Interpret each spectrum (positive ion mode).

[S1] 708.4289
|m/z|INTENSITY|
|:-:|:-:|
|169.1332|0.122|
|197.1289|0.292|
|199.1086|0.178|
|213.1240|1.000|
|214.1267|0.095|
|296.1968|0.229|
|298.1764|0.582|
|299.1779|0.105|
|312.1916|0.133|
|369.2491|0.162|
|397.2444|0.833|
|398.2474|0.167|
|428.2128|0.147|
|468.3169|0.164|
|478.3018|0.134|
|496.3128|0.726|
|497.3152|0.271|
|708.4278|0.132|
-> [M+H]+ of C34H57N7O9; probably CC(C)C(NC(=O)C(NC(=O)C1CCCN1C(=O)C(N)C(C)O)C(C)C)C(=O)NC(C(=O)N1CCCC1C(=O)N1CCCC1C(=O)O)C(C)C or a near isomer. RT 190 s.
Chance of each structure for C34H57N7O9 [M+H]+: CC(C)C(NC(=O)C(NC(=O)C1CCCN1C(=O)C(N)C(C)O)C(C)C)C(=O)NC(C(=O)N1CCCC1C(=O)N1CCCC1C(=O)O)C(C)C: 78% | not listed: 22%
Assigned peaks: 169.1332 C9H17N2O+ | 197.1289 C10H17N2O2+ | 199.1086 C9H15N2O3+ | 213.1240 C10H17N2O3+ | 296.1968 C15H26N3O3+ | 708.4278 C34H58N7O9+ (precursor)

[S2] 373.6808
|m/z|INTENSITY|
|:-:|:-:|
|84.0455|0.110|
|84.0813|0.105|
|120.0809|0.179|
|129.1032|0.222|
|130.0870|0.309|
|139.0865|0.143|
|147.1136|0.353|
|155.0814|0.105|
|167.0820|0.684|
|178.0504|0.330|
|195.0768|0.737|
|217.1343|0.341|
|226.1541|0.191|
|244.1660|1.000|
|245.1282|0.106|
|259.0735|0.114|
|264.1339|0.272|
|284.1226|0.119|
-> Low-mass fragments fit 84.0813 C5H10N+, 84.0455 C4H6NO+. RT 174 s.

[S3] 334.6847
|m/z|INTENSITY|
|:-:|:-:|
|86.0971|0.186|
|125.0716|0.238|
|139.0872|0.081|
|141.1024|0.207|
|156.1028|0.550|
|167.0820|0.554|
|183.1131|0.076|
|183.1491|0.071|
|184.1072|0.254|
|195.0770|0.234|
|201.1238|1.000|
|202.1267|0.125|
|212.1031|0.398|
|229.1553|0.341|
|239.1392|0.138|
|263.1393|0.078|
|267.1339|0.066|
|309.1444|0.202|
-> Low-mass fragments fit 86.0971 C5H12N+. Commonly read as 86.0971 (leucine or isoleucine immonium), though other structures fit. RT 200 s.

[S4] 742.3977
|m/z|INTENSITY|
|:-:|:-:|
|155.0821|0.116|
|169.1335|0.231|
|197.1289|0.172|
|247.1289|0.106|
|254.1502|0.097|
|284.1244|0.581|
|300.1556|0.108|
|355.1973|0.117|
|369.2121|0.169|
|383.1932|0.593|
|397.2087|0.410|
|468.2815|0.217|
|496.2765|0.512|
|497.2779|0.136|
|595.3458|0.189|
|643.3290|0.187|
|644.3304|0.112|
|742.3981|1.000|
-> Tentatively CCC(C)C(NC(=O)C(CCC(=O)O)NC(=O)CNC(=O)C1CCCN1C(=O)C(N)C(C)C)C(=O)NC(C(=O)NC(CCC(=O)O)C(=O)O)C(C)C or a related isomer (C33H55N7O12, [M+H]+). RT 180 s.
Chance of each structure for C33H55N7O12 [M+H]+: CCC(C)C(NC(=O)C(CCC(=O)O)NC(=O)CNC(=O)C1CCCN1C(=O)C(N)C(C)C)C(=O)NC(C(=O)NC(CCC(=O)O)C(=O)O)C(C)C: 62% | CC(C)CC(NC(=O)C(CCC(=O)O)NC(=O)CNC(=O)C1CCCN1C(=O)C(N)C(C)C)C(=O)NC(C(=O)NC(CCC(=O)O)C(=O)O)C(C)C (in silico): 3% | not listed: 35%
Assigned peaks: 155.0821 C7H11N2O2+ | 169.1335 C9H17N2O+ | 197.1289 C10H17N2O2+ | 254.1502 C12H20N3O3+ | 643.3290 C28H47N6O11+ | 742.3981 C33H56N7O12+ (precursor)

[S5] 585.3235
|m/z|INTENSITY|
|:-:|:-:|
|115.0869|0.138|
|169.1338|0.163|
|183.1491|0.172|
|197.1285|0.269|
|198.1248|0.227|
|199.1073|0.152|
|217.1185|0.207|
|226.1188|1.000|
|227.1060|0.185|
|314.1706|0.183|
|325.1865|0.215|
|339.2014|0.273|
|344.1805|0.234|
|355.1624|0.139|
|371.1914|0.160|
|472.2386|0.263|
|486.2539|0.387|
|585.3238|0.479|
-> Likely formula C26H44N6O9 ([M+H]+, ion C26H45N6O9+). A better scan would help confirm this. RT 162 s.
Assigned peaks: 115.0869 C5H11N2O+ | 169.1338 C9H17N2O+ | 183.1491 C10H19N2O+ | 197.1285 C10H17N2O2+ | 198.1248 C9H16N3O2+ | 199.1073 C9H15N2O3+ | 226.1188 C10H16N3O3+ | 355.1624 C15H23N4O6+ | 472.2386 C20H34N5O8+ | 486.2539 C21H36N5O8+ | 585.3238 C26H45N6O9+ (precursor)

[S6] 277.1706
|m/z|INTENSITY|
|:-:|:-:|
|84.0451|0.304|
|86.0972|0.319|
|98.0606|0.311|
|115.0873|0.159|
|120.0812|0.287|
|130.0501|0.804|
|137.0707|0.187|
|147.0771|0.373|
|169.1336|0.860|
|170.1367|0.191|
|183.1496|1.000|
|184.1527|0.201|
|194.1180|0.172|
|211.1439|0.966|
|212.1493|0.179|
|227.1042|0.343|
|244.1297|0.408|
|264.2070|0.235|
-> Low-mass fragments fit 115.0873 C5H11N2O+, 86.0972 C5H12N+, 84.0451 C4H6NO+. Commonly read as 86.0972 (leucine or isoleucine immonium), 84.0451 (glutamate or glutamine fragment), though other structures fit. RT 165 s.

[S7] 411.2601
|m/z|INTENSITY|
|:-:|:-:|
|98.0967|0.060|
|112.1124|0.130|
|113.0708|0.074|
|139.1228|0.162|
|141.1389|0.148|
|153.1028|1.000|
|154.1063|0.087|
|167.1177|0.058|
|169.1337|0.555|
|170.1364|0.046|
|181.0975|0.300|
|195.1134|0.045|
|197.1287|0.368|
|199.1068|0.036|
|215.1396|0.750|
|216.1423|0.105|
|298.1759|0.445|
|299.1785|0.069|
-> Likely formula C20H34N4O5 ([M+H]+, ion C20H35N4O5+). RT 176 s.
Assigned peaks: 98.0967 C6H12N+ | 112.1124 C7H14N+ | 113.0708 C5H9N2O+ | 139.1228 C8H15N2+ | 141.1389 C8H17N2+ | 153.1028 C8H13N2O+ | 167.1177 C9H15N2O+ | 169.1337 C9H17N2O+ | 181.0975 C9H13N2O2+ | 195.1134 C10H15N2O2+ | 197.1287 C10H17N2O2+ | 215.1396 C10H19N2O3+ | 298.1759 C14H24N3O4+

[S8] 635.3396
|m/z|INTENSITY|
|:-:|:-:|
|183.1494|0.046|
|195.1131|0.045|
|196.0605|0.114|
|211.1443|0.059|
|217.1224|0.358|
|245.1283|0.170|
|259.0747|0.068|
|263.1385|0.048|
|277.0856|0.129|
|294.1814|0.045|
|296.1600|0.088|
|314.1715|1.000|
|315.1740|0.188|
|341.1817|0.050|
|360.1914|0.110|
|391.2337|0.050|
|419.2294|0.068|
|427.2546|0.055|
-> Likely formula C30H46N6O9 ([M+H]+, ion C30H47N6O9+). RT 188 s.
Chance of each structure for C30H46N6O9 [M+H]+: CC(C)CC(NC(=O)C1CCCN1C(=O)C1CCC(=O)N1)C(=O)N1CCCC1C(=O)N1CCCC1C(=O)NC(C(=O)O)C(C)O (in silico): 10% | CCC(C)C(NC(=O)C1CCCN1C(=O)C1CCC(=O)N1)C(=O)N1CCCC1C(=O)N1CCCC1C(=O)NC(C(=O)O)C(C)O (in silico): 3% | not listed: 87%
Assigned peaks: 183.1494 C10H19N2O+ | 195.1131 C10H15N2O2+ | 211.1443 C11H19N2O2+ | 245.1283 C14H17N2O2+ | 263.1385 C14H19N2O3+ | 294.1814 C15H24N3O3+ | 314.1715 C14H24N3O5+

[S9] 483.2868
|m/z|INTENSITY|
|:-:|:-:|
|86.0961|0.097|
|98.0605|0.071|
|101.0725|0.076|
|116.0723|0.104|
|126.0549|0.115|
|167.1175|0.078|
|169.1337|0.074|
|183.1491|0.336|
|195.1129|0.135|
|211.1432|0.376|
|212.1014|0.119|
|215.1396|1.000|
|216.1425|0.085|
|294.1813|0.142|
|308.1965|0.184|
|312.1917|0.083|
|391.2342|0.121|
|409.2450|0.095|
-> Low-mass fragments fit 116.0723 C5H10NO2+, 101.0725 C4H9N2O+, 86.0961 C5H12N+. RT 213 s.

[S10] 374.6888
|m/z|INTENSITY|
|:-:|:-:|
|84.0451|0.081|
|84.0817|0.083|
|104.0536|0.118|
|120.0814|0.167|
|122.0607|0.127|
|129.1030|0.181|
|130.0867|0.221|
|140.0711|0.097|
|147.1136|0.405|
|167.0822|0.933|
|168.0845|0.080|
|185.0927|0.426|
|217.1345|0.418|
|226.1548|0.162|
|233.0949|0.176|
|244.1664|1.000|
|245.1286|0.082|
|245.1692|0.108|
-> Low-mass fragments fit 120.0814 C8H10N+, 84.0817 C5H10N+, 84.0451 C4H6NO+. Commonly read as 120.0814 (phenylalanine immonium), though other structures fit. RT 185 s.

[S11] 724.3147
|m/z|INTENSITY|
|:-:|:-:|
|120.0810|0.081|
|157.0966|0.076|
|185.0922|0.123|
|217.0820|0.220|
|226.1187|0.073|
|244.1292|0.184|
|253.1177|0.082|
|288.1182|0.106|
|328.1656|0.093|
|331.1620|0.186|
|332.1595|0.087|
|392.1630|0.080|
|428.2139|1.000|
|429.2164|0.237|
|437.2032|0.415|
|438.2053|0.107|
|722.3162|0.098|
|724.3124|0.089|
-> Tentative composition C31H46N7O13+. RT 168 s.
Assigned peaks: 120.0810 C8H10N+ | 157.0966 C7H13N2O2+ | 185.0922 C8H13N2O3+ | 226.1187 C10H16N3O3+ | 724.3124 C31H46N7O13+ (precursor)

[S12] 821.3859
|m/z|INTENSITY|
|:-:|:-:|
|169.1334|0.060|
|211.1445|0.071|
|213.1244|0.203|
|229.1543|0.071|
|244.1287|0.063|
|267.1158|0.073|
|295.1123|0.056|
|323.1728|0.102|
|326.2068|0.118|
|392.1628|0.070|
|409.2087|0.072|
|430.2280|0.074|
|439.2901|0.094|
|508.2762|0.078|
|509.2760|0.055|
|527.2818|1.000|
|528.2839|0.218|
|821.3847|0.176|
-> Likely formula C37H56N8O11S ([M+H]+, ion C37H57N8O11S+). A better scan would help confirm this. RT 206 s.
Chance of each structure for C37H56N8O11S [M+H]+: CC(C)C(NC(=O)C(CO)NC(=O)C(CCC(N)=O)NC(=O)C1CCCN1C(=O)C1CCCN1C(=O)C(Cc1ccccc1)NC(=O)C(N)CCS(C)=O)C(=O)O (in silico): 10% | not listed: 90%
Assigned peaks: 169.1334 C9H17N2O+ | 821.3847 C37H57N8O11S+ (precursor)

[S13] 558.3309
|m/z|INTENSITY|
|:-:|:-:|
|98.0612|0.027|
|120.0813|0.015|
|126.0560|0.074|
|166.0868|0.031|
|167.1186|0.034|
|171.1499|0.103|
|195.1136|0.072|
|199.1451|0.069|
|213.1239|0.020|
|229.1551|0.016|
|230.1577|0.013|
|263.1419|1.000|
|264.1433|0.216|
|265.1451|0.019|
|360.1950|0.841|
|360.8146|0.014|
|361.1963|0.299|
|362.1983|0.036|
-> [M+H]+ of C29H43N5O6; probably CC(C)C(N)C(=O)NC(C(=O)N1CCCC1C(=O)N1CCCC1C(=O)NC(Cc1ccccc1)C(=O)O)C(C)C or a near isomer. Likely class: Polypeptides. RT 211 s.
Chance of each structure for C29H43N5O6 [M+H]+: CC(C)C(N)C(=O)NC(C(=O)N1CCCC1C(=O)N1CCCC1C(=O)NC(Cc1ccccc1)C(=O)O)C(C)C: 78% | not listed: 22%
Assigned peaks: 126.0560 C6H8NO2+ | 171.1499 C9H19N2O+ | 195.1136 C10H15N2O2+ | 199.1451 C10H19N2O2+ | 360.1950 C19H26N3O4+

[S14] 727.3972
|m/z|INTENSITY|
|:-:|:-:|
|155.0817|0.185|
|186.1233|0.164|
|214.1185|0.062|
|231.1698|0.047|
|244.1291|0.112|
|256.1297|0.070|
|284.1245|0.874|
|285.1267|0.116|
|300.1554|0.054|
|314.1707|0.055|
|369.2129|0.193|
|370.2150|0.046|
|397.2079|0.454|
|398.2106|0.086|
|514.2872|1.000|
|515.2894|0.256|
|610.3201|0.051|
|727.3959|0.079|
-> Tentative composition C32H55N8O11+. RT 193 s.
Assigned peaks: 155.0817 C7H11N2O2+ | 186.1233 C8H16N3O2+ | 214.1185 C9H16N3O3+ | 727.3959 C32H55N8O11+ (precursor)

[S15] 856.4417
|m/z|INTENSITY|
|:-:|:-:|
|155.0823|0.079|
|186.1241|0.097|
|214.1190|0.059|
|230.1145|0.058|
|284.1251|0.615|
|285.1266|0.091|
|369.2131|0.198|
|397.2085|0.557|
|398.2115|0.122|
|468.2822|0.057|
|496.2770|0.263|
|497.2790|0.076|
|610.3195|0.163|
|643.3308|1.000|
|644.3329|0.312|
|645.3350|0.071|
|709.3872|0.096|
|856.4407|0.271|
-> Likely formula C37H61N9O14 ([M+H]+, ion C37H62N9O14+). RT 182 s.
Chance of each structure for C37H61N9O14 [M+H]+: CCC(C)C(NC(=O)C(CCC(=O)O)NC(=O)CNC(=O)C1CCCN1C(=O)C(NC(=O)C(N)CC(N)=O)C(C)C)C(=O)NC(C(=O)NC(CCC(=O)O)C(=O)O)C(C)C (in silico): 7% | CC(C)CC(NC(=O)C(CCC(=O)O)NC(=O)CNC(=O)C1CCCN1C(=O)C(NC(=O)C(N)CC(N)=O)C(C)C)C(=O)NC(C(=O)NC(CCC(=O)O)C(=O)O)C(C)C (in silico): 4% | not listed: 89%
Assigned peaks: 155.0823 C7H11N2O2+ | 186.1241 C8H16N3O2+ | 214.1190 C9H16N3O3+ | 856.4407 C37H62N9O14+ (precursor)

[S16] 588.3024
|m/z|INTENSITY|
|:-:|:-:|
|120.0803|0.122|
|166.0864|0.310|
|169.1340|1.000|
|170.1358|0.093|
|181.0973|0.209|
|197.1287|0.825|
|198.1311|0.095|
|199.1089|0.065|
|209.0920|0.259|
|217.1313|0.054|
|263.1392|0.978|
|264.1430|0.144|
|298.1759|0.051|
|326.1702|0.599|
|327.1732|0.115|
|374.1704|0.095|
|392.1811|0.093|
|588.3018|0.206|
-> [M+H]+ of C29H41N5O8; probably CC(C)C(NC(=O)C1CCCN1)C(=O)NC(CCC(=O)O)C(=O)N1CCCC1C(=O)NC(Cc1ccccc1)C(=O)O or a near isomer. RT 197 s.
Chance of each structure for C29H41N5O8 [M+H]+: CC(C)C(NC(=O)C1CCCN1)C(=O)NC(CCC(=O)O)C(=O)N1CCCC1C(=O)NC(Cc1ccccc1)C(=O)O: 79% | not listed: 21%
Assigned peaks: 120.0803 C8H10N+ | 166.0864 C9H12NO2+ | 169.1340 C9H17N2O+ | 181.0973 C9H13N2O2+ | 197.1287 C10H17N2O2+ | 199.1089 C9H15N2O3+ | 209.0920 C10H13N2O3+ | 263.1392 C14H19N2O3+ | 588.3018 C29H42N5O8+ (precursor)

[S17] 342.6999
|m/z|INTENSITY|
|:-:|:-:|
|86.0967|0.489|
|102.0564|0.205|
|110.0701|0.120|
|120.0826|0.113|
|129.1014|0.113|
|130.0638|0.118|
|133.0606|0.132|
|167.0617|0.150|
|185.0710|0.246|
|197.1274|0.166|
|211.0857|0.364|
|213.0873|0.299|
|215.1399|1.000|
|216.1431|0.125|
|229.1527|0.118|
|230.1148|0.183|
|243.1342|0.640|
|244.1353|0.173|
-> Low-mass fragments fit 102.0564 C4H8NO2+, 86.0967 C5H12N+. Commonly read as 86.0967 (leucine or isoleucine immonium), though other structures fit. RT 196 s.

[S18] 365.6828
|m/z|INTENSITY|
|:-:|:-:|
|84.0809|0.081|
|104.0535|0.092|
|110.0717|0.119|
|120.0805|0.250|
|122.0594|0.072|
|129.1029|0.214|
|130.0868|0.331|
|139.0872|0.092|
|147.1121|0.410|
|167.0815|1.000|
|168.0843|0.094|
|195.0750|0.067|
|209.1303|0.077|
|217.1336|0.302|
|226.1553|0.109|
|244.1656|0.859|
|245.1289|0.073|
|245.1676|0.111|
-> Low-mass fragments fit 84.0809 C5H10N+. RT 208 s.

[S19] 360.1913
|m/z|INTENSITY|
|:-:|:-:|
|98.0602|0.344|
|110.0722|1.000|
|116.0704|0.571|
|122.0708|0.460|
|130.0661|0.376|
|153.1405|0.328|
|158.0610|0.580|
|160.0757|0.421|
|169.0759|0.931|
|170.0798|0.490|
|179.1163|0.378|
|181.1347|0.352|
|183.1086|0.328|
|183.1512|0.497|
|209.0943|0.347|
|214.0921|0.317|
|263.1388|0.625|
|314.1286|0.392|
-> Low-mass fragments fit 153.1405 C9H17N2+, 116.0704 C5H10NO2+. RT 214 s.

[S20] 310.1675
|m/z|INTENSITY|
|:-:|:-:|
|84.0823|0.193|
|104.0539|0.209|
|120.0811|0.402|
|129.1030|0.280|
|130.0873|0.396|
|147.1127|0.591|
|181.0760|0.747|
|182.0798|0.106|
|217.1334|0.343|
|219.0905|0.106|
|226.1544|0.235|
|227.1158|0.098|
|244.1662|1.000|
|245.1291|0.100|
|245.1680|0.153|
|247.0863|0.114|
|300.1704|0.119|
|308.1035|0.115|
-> Low-mass fragments fit 84.0823 C5H10N+. Commonly read as 84.0823 (lysine or pipecolate immonium), though other structures fit. RT 179 s.

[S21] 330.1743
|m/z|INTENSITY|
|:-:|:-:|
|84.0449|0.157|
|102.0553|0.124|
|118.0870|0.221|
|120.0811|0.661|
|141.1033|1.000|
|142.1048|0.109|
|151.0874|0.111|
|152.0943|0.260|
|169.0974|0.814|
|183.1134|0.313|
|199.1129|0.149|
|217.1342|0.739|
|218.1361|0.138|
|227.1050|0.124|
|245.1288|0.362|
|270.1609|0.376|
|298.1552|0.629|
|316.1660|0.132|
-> Low-mass fragments fit 118.0870 C5H12NO2+, 102.0553 C4H8NO2+. RT 211 s.

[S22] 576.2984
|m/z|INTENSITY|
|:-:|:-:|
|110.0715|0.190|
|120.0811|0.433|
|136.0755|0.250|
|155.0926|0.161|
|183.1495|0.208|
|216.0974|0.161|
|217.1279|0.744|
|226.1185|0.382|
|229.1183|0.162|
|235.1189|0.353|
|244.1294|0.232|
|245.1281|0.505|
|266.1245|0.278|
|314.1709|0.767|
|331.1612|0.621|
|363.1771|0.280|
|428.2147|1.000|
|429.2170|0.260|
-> Unassigned. RT 170 s.

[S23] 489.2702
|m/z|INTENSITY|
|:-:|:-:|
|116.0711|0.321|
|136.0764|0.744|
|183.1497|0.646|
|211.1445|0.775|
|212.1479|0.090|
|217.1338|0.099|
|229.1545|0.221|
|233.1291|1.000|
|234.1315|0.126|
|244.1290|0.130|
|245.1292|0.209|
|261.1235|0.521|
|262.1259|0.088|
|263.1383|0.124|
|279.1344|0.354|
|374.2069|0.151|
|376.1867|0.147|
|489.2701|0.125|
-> Tentatively CC(C)CC(N)C(=O)N1CCCC1C(=O)NC(Cc1ccc(O)cc1)C(=O)N1CCCC1C(=O)O or a related isomer (C25H36N4O6, [M+H]+). RT 190 s.
Chance of each structure for C25H36N4O6 [M+H]+: CC(C)CC(N)C(=O)N1CCCC1C(=O)NC(Cc1ccc(O)cc1)C(=O)N1CCCC1C(=O)O: 34% | CCC(C)C(N)C(=O)N1CCCC1C(=O)NC(Cc1ccc(O)cc1)C(=O)N1CCCC1C(=O)O (in silico): 6% | not listed: 60%
Assigned peaks: 116.0711 C5H10NO2+ | 136.0764 C8H10NO+ | 183.1497 C10H19N2O+ | 211.1445 C11H19N2O2+ | 217.1338 C13H17N2O+ | 229.1545 C11H21N2O3+ | 233.1291 C13H17N2O2+ | 244.1290 C10H18N3O4+ | 245.1292 C14H17N2O2+ | 261.1235 C14H17N2O3+ | 279.1344 C14H19N2O4+ | 374.2069 C20H28N3O4+ | 489.2701 C25H37N4O6+ (precursor)

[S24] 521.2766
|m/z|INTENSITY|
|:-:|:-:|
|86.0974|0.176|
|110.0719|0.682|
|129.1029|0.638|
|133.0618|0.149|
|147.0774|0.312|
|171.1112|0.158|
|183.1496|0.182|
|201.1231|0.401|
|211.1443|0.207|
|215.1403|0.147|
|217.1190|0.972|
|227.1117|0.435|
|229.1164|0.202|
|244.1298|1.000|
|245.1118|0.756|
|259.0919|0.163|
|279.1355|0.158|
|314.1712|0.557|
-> Low-mass fragments fit 86.0974 C5H12N+. Commonly read as 86.0974 (leucine or isoleucine immonium), though other structures fit. RT 162 s.

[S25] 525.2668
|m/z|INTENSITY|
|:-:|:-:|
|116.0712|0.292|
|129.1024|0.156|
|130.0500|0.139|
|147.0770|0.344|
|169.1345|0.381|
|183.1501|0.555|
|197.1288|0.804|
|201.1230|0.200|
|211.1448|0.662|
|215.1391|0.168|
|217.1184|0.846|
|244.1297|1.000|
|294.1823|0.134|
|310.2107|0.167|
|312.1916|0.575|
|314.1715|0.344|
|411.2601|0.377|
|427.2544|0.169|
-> Likely formula C23H36N6O8 ([M+H]+, ion C23H37N6O8+). Likely class: Polypeptides. A better scan would help confirm this. RT 170 s.
Assigned peaks: 116.0712 C5H10NO2+ | 129.1024 C6H13N2O+ | 130.0500 C5H8NO3+ | 147.0770 C5H11N2O3+ | 169.1345 C9H17N2O+ | 183.1501 C10H19N2O+ | 197.1288 C10H17N2O2+ | 201.1230 C9H17N2O3+ | 211.1448 C11H19N2O2+ | 215.1391 C10H19N2O3+ | 244.1297 C10H18N3O4+

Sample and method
Source given for the study: environmental samples
MS platform: maXis
Preparation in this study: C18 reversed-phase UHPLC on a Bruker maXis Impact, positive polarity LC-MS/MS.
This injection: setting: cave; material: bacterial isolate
Title: Cave Bacteria Metabolic Profiling
Keywords: Cave Bacteria
